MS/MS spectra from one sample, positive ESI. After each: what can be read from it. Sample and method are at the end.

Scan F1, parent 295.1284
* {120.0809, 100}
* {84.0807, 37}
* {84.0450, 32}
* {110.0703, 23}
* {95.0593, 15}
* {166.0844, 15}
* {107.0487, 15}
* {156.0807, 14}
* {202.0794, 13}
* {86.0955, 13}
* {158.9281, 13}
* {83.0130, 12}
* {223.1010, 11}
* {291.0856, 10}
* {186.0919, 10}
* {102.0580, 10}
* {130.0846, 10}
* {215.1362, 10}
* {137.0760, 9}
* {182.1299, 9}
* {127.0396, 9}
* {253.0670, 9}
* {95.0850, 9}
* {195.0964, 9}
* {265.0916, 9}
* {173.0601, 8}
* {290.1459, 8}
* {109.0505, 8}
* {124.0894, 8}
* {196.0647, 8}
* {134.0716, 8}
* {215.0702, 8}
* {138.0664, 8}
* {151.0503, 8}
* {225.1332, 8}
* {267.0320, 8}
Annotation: C14H19N2O5+; most likely C14H18N2O5 as [M+H]+. No structure assigned. Retention 2.1 min.
Chance of each structure for C14H18N2O5 [M+H]+: Glutamylphenylalanine, NC(CCC(=O)NC(Cc1ccccc1)C(=O)O)C(=O)O (0.36); 4-amino-4-[(1-carboxy-2-phenylethyl)carbamoyl]butanoic acid, NC(CCC(=O)O)C(=O)NC(Cc1ccccc1)C(=O)O (0.05); other (0.59)
Peaks: 83.0130: C4H3O2+; 84.0450: C4H6NO+; 84.0807: C5H10N+; 86.0955: C5H12N+; 95.0850: C7H11+; 107.0487: C7H7O+; 109.0505: C3H9O4+; 120.0809: C8H10N+; 127.0396: C6H7O3+; 151.0503: C7H7N2O2+; 156.0807: C11H10N+; 173.0601: C11H9O2+; 186.0919: C12H12NO+; 195.0964: C6H15N2O5+; 215.0702: C13H11O3+ (loss of CH8N2O2)

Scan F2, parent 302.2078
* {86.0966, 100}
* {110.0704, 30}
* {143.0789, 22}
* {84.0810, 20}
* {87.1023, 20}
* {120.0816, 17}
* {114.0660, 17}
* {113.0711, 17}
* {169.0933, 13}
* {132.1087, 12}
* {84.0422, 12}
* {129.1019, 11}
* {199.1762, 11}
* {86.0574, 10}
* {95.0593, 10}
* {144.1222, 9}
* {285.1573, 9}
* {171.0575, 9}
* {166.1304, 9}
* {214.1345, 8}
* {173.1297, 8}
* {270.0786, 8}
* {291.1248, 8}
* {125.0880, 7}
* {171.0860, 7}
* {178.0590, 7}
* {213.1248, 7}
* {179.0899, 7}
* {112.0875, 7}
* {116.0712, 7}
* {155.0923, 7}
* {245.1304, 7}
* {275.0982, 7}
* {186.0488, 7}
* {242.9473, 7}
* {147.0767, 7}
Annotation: Tentative composition C14H28N3O4+. Retention 2.1 min.
Peaks: 84.0810: C5H10N+; 86.0966: C5H12N+; 110.0704: C5H8N3+; 112.0875: C5H10N3+; 113.0711: C5H9N2O+; 114.0660: C4H8N3O+; 116.0712: C5H10NO2+; 120.0816: C8H10N+; 129.1019: C6H13N2O+; 147.0767: C5H11N2O3+; 214.1345: C13H16N3+ (loss of CH12O4)

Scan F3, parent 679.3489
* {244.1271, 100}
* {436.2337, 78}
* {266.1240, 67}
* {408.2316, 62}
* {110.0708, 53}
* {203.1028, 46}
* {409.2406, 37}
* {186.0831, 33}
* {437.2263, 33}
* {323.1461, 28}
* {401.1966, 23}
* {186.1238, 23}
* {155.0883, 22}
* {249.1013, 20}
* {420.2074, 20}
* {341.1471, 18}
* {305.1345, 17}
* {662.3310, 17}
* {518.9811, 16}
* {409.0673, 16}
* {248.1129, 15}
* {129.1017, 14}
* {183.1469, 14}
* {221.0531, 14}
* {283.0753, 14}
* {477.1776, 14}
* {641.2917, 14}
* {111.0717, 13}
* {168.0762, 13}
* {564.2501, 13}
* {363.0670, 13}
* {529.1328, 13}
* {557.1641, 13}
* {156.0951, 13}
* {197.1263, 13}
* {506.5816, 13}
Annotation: Tentative composition C29H47N10O9+. A better scan would help confirm this. Retention 2.1 min.
Chance of each structure for C29H46N10O9 [M+H]+: CC(C)CC(NC(=O)CNC(=O)C(CCC(N)=O)NC(=O)C(N)Cc1cnc[nH]1)C(=O)N1CCCC1C(=O)NC(CCC(N)=O)C(=O)O (0.21); CC(NC(=O)C(NC(=O)C(Cc1cnc[nH]1)NC(=O)C(N)CCC(N)=O)C(C)C)C(=O)N1CCCC1C(=O)NC(CCC(N)=O)C(=O)O (in silico) (0.04); other (0.75)
Peaks: 110.0708: C5H8N3+; 129.1017: C6H13N2O+; 168.0762: C7H10N3O2+; 186.1238: C8H16N3O2+; 249.1013: C16H13N2O+; 564.2501: C23H34N9O8+

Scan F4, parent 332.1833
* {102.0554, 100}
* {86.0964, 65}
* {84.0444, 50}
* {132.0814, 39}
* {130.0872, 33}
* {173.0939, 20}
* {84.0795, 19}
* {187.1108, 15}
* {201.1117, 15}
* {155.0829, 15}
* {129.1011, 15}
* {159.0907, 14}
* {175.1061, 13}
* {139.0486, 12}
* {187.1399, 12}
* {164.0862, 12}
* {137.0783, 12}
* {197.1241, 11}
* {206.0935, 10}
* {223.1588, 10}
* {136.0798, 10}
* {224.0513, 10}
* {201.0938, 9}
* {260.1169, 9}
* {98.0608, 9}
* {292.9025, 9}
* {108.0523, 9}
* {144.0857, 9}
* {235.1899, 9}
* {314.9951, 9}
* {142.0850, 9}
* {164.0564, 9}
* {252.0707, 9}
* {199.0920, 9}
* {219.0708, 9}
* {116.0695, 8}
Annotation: Tentative composition C17H27NNaO4+. Retention 2.1 min.
Peaks: 84.0444: C4H6NO+; 86.0964: C5H12N+; 98.0608: C5H8NO+; 102.0554: C4H8NO2+; 132.0814: C9H10N+; 173.0939: C10H14NaO+; 187.1108: C13H15O+; 201.1117: C10H17O4+; 206.0935: C12H14O3+•

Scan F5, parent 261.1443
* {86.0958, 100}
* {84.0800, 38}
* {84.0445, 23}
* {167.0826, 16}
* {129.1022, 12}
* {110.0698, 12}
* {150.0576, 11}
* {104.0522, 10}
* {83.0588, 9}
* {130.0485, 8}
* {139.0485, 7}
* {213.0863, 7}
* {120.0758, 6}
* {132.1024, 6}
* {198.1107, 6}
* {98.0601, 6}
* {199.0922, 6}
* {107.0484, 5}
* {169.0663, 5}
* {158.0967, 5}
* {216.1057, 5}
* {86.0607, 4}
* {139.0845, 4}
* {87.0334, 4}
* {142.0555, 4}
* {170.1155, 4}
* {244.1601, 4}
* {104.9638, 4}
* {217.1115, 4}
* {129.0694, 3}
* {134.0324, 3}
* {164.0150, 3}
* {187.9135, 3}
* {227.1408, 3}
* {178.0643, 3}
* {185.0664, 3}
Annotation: C11H21N2O5+; most likely C11H20N2O5 as [M+H]+. No structure assigned. Likely class: Carboxylic acids and derivatives. Retention 2.1 min.
Chance of each structure for C11H20N2O5 [M+H]+: gamma-Glu-Ile, CCC(C)C(NC(=O)CCC(N)C(=O)O)C(=O)O (0.05); Glu-Leu, CC(C)CC(NC(=O)C(N)CCC(=O)O)C(=O)O (0.04); gamma-Glutamylleucine, CC(C)CC(NC(=O)CCC(N)C(=O)O)C(=O)O (0.04); other (0.87)
Peaks: 84.0445: C4H6NO+; 84.0800: C5H10N+; 86.0607: C4H8NO+; 86.0958: C5H12N+; 98.0601: C5H8NO+; 107.0484: C7H7O+; 129.1022: C6H13N2O+; 132.1024: C6H14NO2+; 213.0863: C9H13N2O4+ (loss of C2H8O)

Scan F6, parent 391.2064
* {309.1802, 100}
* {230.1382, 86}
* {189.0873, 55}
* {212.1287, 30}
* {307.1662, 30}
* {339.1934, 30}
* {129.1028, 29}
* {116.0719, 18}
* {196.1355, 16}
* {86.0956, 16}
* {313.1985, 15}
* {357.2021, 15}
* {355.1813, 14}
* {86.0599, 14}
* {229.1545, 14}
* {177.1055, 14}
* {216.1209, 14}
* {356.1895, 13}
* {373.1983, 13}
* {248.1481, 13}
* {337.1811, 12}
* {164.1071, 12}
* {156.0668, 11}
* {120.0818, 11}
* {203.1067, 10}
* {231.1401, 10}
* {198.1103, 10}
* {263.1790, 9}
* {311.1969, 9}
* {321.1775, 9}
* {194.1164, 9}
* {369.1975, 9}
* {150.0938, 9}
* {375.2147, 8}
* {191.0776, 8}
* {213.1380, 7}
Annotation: C17H31N2O8+; most likely C17H30N2O8 as [M+H]+. No structure assigned. A better scan would help confirm this. Retention 2.1 min.
Peaks: 86.0599: C4H8NO+; 86.0956: C5H12N+; 129.1028: C6H13N2O+; 164.1071: C10H14NO+; 189.0873: C7H13N2O4+; 194.1164: C11H16NO2+; 203.1067: C13H15O2+; 212.1287: C11H18NO3+; 213.1380: C14H17N2+; 229.1545: C11H21N2O3+; 230.1382: C11H20NO4+; 248.1481: C11H22NO5+; 307.1662: C16H23N2O4+ (loss of CH8O4); 309.1802: C16H25N2O4+ (loss of CH6O4); 311.1969: C16H27N2O4+ (loss of CH4O4); 373.1983: C17H29N2O7+ (loss of H2O)

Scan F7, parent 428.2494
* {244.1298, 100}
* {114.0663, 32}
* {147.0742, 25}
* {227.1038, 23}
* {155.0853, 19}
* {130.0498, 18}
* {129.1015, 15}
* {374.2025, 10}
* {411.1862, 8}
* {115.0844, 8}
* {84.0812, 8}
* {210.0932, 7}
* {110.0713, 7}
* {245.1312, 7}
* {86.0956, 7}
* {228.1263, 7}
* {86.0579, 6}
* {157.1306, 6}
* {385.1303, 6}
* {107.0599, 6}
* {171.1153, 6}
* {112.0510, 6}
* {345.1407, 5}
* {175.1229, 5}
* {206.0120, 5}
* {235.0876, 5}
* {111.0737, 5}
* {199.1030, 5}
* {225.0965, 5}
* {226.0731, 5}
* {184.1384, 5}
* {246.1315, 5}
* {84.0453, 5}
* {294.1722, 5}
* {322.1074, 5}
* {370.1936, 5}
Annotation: C19H34N5O6+; most likely C19H33N5O6 as [M+H]+. No structure assigned. Likely class: Polypeptides. A better scan would help confirm this. Retention 2.1 min.
Chance of each structure for C19H33N5O6 [M+H]+: CCC(C)C(NC(=O)C(C)N)C(=O)N1CCCC1C(=O)NC(CCC(N)=O)C(=O)O (in silico) (0.11); CC(C)CC(NC(=O)C(C)N)C(=O)N1CCCC1C(=O)NC(CCC(N)=O)C(=O)O (in silico) (0.07); other (0.82)
Peaks: 84.0453: C4H6NO+; 84.0812: C5H10N+; 86.0956: C5H12N+; 107.0599: C6H7N2+; 110.0713: C5H8N3+; 112.0510: C4H6N3O+; 114.0663: C4H8N3O+; 129.1015: C6H13N2O+; 130.0498: C5H8NO3+; 155.0853: C12H11+; 175.1229: C11H15N2+; 199.1030: C4H15N4O5+; 226.0731: C11H8N5O+; 227.1038: C10H15N2O4+; 235.0876: C15H11N2O+; 244.1298: C10H18N3O4+; 294.1722: C17H20N5+; 374.2025: C15H28N5O6+ (loss of C4H6)

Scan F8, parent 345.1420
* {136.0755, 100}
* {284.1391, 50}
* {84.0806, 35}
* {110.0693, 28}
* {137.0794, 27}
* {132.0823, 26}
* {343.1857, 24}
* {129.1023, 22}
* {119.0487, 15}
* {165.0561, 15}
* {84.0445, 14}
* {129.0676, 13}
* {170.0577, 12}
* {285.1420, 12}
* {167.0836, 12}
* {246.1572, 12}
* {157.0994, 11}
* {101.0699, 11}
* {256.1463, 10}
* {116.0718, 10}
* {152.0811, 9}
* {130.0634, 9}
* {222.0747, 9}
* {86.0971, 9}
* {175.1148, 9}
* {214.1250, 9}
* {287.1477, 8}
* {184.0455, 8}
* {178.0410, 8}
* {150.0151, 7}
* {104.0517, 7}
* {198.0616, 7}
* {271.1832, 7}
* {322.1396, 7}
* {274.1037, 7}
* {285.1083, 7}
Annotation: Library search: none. Formula: undetermined. Small ions: 152.0811 C7H10N3O+, 86.0971 C5H12N+, 84.0806 C5H10N+, 84.0445 C4H6NO+. Possible markers: 84.0806 (lysine or pipecolate immonium). Retention 2.1 min.

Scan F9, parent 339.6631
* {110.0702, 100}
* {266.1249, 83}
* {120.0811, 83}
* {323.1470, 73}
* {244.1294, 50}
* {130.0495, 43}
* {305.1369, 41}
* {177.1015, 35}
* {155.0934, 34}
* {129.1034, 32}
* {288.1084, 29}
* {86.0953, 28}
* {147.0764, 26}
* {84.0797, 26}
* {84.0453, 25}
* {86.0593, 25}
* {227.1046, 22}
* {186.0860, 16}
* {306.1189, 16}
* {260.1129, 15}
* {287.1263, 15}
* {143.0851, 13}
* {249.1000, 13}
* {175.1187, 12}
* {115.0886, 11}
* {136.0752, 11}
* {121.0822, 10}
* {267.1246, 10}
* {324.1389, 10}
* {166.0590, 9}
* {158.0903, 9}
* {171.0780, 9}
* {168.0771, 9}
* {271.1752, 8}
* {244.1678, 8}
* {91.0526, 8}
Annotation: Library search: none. Formula: undetermined. Small ions: 130.0495 C5H8NO3+, 120.0811 C8H10N+, 86.0593 C4H8NO+, 84.0453 C4H6NO+. Possible markers: 120.0811 (phenylalanine immonium), 84.0453 (glutamate or glutamine fragment). Retention 2.2 min.

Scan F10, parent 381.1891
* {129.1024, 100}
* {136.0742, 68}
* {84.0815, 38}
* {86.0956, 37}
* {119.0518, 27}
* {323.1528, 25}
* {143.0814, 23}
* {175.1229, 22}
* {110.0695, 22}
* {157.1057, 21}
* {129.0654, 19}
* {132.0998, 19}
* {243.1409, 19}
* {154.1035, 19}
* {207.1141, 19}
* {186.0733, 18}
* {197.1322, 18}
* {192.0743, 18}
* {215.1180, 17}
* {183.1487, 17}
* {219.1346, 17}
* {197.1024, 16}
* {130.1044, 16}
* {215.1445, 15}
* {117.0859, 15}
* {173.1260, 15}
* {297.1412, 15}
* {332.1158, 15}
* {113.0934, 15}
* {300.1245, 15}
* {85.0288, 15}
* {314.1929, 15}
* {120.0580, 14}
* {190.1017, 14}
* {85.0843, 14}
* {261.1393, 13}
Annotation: Tentative composition C15H29N2O9+. This spectrum alone may not be enough to confirm it. Retention 2.2 min.

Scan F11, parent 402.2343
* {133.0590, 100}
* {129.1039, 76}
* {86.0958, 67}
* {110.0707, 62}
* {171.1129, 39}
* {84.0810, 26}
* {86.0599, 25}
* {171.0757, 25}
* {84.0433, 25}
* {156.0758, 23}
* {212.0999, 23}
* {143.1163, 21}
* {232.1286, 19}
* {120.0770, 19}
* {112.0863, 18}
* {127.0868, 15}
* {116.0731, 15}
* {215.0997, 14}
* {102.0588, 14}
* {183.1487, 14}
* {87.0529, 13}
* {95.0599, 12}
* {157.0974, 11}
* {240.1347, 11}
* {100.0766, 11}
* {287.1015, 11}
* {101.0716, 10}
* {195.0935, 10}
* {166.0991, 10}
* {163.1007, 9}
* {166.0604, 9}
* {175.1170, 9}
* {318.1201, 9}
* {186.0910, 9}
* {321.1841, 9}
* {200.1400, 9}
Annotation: C17H32N5O6+; most likely C17H31N5O6 as [M+H]+. No structure assigned. Retention 2.2 min.
Peaks: 84.0810: C5H10N+; 86.0599: C4H8NO+; 86.0958: C5H12N+; 95.0599: C5H7N2+; 100.0766: C5H10NO+; 101.0716: C4H9N2O+; 110.0707: C5H8N3+; 112.0863: C5H10N3+; 120.0770: C3H10N3O2+; 127.0868: C6H11N2O+; 156.0758: C6H10N3O2+; 157.0974: C7H13N2O2+; 166.0604: C7H8N3O2+; 171.0757: C7H11N2O3+; 171.1129: C8H15N2O2+; 183.1487: C10H19N2O+; 186.0910: C12H12NO+; 200.1400: C9H18N3O2+; 215.0997: C4H15N4O6+; 232.1286: C9H18N3O4+; 240.1347: C11H18N3O3+

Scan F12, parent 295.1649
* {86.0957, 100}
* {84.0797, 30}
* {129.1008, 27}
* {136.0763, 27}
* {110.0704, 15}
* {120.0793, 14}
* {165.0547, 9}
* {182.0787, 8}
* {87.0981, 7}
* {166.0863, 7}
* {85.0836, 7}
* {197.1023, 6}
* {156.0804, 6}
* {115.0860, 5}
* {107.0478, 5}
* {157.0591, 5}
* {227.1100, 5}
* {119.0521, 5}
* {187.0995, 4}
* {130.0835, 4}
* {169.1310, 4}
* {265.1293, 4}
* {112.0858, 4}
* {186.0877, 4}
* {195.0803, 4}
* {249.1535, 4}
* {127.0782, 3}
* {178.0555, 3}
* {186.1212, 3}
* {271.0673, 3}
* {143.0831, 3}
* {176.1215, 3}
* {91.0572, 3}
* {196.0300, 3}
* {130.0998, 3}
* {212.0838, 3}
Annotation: C15H23N2O4+; most likely C15H22N2O4 as [M+H]+. No structure assigned. A better scan would help confirm this. Retention 2.2 min.
Chance of each structure for C15H22N2O4 [M+H]+: H-Leu-Tyr-OH, CC(C)CC(N)C(=O)NC(Cc1ccc(O)cc1)C(=O)O (0.11); other (0.89)
Peaks: 86.0957: C5H12N+; 115.0860: C5H11N2O+; 136.0763: C8H10NO+; 156.0804: C11H10N+; 165.0547: C9H9O3+; 166.0863: C9H12NO2+

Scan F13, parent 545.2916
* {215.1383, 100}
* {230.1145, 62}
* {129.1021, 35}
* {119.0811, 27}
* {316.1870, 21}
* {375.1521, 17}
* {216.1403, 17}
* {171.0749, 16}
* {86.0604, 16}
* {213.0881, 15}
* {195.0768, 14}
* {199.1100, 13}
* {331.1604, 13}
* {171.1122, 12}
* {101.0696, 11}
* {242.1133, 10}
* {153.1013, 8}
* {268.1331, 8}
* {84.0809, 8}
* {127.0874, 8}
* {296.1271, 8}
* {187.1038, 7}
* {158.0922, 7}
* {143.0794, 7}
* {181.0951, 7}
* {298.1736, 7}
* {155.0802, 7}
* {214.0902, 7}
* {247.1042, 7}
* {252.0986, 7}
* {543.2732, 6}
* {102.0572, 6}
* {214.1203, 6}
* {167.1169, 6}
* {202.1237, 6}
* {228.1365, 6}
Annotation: C23H41N6O9+; most likely C23H40N6O9 as [M+H]+. No structure assigned. Retention 2.2 min.
Chance of each structure for C23H40N6O9 [M+H]+: CC(C)C(NC(=O)C1CCCN1C(=O)C(NC(=O)C(CCC(N)=O)NC(=O)C(N)C(C)O)C(C)O)C(=O)O (in silico) (0.12); other (0.88)
Peaks: 84.0809: C5H10N+; 86.0604: C4H8NO+; 119.0811: C4H11N2O2+; 127.0874: C6H11N2O+; 129.1021: C6H13N2O+; 153.1013: C8H13N2O+; 158.0922: C6H12N3O2+; 167.1169: C9H15N2O+; 171.0749: C5H9N5O2+•; 171.1122: C8H15N2O2+; 195.0768: C9H11N2O3+; 199.1100: C12H13N3+•; 202.1237: C13H16NO+; 215.1383: C10H19N2O3+; 242.1133: C10H16N3O4+; 247.1042: C8H15N4O5+; 252.0986: C11H14N3O4+; 268.1331: C17H18NO2+; 296.1271: C18H18NO3+; 316.1870: C14H26N3O5+; 331.1604: C13H23N4O6+; 375.1521: C14H23N4O8+

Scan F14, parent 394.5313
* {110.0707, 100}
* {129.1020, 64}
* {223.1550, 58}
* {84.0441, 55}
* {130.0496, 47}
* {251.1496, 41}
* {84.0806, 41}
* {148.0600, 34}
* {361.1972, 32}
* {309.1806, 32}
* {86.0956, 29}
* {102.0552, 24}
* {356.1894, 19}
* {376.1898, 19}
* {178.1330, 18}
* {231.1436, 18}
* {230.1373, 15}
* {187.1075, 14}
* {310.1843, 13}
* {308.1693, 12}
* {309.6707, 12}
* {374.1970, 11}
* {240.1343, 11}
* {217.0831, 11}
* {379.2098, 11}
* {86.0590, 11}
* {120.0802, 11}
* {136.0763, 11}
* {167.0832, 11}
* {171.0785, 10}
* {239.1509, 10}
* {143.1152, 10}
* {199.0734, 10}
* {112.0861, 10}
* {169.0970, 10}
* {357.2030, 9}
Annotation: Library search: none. Formula: undetermined. Small ions: 136.0763 C8H10NO+, 130.0496 C5H8NO3+, 120.0802 C8H10N+, 112.0861 C5H10N3+, 110.0707 C5H8N3+, 102.0552 C4H8NO2+, 86.0956 C5H12N+, 84.0806 C5H10N+, 84.0441 C4H6NO+. Possible markers: 110.0707 (histidine immonium), 86.0956 (leucine or isoleucine immonium), 84.0806 (lysine or pipecolate immonium). Retention 2.2 min.

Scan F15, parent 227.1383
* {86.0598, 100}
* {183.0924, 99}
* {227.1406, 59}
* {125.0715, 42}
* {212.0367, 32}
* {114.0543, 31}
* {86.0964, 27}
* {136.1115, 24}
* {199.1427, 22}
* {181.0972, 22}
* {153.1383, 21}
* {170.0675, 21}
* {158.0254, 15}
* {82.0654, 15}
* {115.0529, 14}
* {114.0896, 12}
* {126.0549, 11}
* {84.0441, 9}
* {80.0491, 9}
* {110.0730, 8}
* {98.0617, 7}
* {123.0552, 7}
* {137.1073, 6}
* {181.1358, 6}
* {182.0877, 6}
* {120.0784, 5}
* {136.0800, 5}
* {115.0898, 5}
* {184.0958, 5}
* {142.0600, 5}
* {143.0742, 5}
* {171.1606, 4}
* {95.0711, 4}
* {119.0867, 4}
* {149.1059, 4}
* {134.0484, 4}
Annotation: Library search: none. Formula: undetermined. Precursor loses CO to 199.1427, C2H6O to 181.0972, C2H2O3 to 153.1383. Small ions: 153.1383 C9H17N2+, 137.1073 C8H13N2+, 136.1115 C9H14N+, 125.0715 C6H9N2O+, 114.0543 C5H8NO2+, 86.0964 C5H12N+, 86.0598 C4H8NO+, 84.0441 C4H6NO+, 82.0654 C5H8N+, 80.0491 C5H6N+. Possible markers: 86.0964 (leucine or isoleucine immonium). Retention 2.5 min.

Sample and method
Acquired on: maXis
Sample: strain: Bacteroides fragilis CL07T00C01; medium: reinforced clostridial medium with bile salts; time: 72 h anaerobic incubation; run type: medium control; extract: methanol; method: polar C18 reverse phase, positive ESI, maXis Q-ToF
Dataset: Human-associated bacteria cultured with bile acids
